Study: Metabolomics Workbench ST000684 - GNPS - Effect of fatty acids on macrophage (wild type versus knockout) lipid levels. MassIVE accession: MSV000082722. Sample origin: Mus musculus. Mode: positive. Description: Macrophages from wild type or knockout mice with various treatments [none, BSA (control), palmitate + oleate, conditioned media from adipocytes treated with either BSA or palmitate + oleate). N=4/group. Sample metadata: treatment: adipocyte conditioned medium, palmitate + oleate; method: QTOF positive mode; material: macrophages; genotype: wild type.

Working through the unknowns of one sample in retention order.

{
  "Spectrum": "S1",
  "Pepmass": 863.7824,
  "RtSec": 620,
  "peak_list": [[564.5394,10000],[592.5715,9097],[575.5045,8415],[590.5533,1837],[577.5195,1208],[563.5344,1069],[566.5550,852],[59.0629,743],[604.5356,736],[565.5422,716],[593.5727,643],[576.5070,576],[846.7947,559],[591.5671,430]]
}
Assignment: Best ion formula, uncertain: C53H103N2O6+. This ion alone may not settle the call.

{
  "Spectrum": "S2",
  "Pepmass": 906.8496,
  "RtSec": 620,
  "peak_list": [[906.8468,10000,"C57H112NO6+ (precursor)"],[102.1287,2959],[625.5143,164],[577.5175,135,"C37H69O4+"],[88.1134,117],[74.0978,114],[551.5048,105]]
}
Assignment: The ion is C57H112NO6+. A better scan would help confirm this. Confidence 0.93.

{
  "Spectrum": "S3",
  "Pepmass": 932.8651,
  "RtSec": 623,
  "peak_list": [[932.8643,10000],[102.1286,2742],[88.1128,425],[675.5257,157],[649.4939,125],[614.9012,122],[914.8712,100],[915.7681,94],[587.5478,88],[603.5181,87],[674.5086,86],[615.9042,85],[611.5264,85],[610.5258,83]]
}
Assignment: Best ion formula, uncertain: C59H114NO6+. A better scan would help confirm this. Confidence 0.79.

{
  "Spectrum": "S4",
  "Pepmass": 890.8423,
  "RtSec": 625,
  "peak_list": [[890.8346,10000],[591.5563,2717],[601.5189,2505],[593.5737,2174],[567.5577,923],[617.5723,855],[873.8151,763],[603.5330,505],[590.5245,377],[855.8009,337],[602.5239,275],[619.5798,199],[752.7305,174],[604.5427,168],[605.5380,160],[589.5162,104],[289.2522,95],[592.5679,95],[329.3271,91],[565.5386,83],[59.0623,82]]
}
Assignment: Losses from the precursor: NH3 to 873.8151, H2O + NH3 to 855.8009. No confident formula. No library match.

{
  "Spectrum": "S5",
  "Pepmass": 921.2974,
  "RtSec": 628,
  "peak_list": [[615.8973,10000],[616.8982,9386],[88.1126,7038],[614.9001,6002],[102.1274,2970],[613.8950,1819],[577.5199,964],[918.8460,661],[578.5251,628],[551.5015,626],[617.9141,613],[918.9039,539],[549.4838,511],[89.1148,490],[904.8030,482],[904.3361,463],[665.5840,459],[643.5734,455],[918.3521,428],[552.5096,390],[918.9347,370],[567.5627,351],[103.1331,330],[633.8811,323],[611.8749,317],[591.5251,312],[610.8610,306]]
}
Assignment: Low-mass fragments fit 102.1274 C6H16N+, 88.1126 C5H14N+. No confident formula. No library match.

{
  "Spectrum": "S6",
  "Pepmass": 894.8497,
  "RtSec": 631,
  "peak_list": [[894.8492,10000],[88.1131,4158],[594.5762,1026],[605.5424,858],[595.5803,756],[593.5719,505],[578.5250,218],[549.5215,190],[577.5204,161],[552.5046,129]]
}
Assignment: Best ion formula, uncertain: C56H112NO6+. A better scan would help confirm this.

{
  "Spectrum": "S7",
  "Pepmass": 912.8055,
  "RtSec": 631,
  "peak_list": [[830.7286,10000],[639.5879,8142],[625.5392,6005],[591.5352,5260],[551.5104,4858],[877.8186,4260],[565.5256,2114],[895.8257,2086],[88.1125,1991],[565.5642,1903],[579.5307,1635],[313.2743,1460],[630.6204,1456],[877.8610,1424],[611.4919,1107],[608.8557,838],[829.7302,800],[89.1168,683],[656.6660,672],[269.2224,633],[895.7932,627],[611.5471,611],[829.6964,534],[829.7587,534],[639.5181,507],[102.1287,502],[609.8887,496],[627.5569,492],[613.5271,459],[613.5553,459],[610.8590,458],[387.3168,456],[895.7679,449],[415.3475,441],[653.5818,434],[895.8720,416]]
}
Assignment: Best ion formula, uncertain: C58H106NO6+.

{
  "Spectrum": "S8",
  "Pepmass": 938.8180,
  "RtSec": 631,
  "peak_list": [[856.7391,10000,"C54H98NO6+ (C6H10 lost)"],[903.8420,3306],[651.5512,2538],[577.5225,2015],[639.5936,1989,"C40H79O5+"],[665.6182,1917],[591.5461,1415],[565.5568,1189,"C37H73O3+"],[88.1134,861],[857.7401,796],[617.5445,784],[921.8584,696],[637.5726,663],[665.5494,502,"C44H73O4+"],[921.8099,494],[102.1281,478],[637.5174,452,"C42H69O4+"],[313.2704,397],[639.5423,372],[387.3108,343],[339.2828,325],[116.1430,310],[593.5778,304]]
}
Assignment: Best ion formula, uncertain: C60H108NO6+. Confidence 0.82.

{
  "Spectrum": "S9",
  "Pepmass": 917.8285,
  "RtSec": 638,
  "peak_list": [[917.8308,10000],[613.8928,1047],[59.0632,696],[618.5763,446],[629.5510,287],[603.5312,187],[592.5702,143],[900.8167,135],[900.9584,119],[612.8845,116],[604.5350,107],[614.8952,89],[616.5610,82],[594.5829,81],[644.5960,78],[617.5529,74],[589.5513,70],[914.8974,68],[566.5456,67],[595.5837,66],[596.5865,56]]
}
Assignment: The ion is C57H109N2O6+. This ion alone may not settle the call.

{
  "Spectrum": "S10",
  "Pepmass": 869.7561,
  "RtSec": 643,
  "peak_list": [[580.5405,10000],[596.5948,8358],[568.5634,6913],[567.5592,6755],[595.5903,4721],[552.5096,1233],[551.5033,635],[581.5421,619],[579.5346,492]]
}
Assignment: The ion is C54H102NaO6+. This ion alone may not settle the call.

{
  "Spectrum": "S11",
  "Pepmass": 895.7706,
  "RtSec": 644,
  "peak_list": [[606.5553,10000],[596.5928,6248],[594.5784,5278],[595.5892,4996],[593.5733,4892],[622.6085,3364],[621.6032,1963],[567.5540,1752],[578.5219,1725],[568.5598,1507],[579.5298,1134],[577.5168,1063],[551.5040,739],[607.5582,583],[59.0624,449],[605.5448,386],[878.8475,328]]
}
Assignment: The ion is C56H104NaO6+. This ion alone may not settle the call.

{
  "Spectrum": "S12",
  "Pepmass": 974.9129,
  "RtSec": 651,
  "peak_list": [[974.9072,10000,"C62H120NO6+ (precursor)"],[88.1130,1281],[873.7732,406],[872.7736,203],[603.5302,193],[816.7418,142,"C52H98NO5+"],[873.8147,115],[892.7960,106],[939.9572,95],[892.7648,74],[685.5989,69],[871.7496,67],[579.5251,64],[577.5134,64],[915.7128,64],[579.5443,57],[925.9265,52],[917.7772,51],[939.9003,50]]
}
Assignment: Best ion formula, uncertain: C62H120NO6+. Likely class: Glycerolipids. A better scan would help confirm this. Confidence 0.89.

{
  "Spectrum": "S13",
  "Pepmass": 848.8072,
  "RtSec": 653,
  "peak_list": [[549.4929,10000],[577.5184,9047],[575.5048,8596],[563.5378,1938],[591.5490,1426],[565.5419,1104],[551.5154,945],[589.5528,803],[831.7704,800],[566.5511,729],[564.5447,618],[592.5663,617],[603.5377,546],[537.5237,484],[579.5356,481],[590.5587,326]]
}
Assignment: Best ion formula, uncertain: C54H106NO5+. A better scan would help confirm this.

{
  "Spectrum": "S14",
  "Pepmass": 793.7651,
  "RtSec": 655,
  "peak_list": [[537.5250,10000,"C35H69O3+"],[551.5035,1483,"C35H67O4+"],[793.7687,1078,"C51H101O5+ (precursor)"]]
}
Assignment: Likely formula C51H100O5 ([M+H]+, ion C51H101O5+). Likely class: Glycerolipids. Confidence 0.72.

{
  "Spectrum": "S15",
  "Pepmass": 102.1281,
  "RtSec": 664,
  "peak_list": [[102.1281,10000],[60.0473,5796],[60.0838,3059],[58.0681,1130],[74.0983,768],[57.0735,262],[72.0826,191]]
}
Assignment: Best ion formula, uncertain: C6H16N+. Possibly formed in the source.

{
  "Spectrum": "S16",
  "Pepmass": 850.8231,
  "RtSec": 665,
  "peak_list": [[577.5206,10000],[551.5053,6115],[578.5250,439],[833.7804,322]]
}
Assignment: Best ion formula, uncertain: C54H108NO5+.
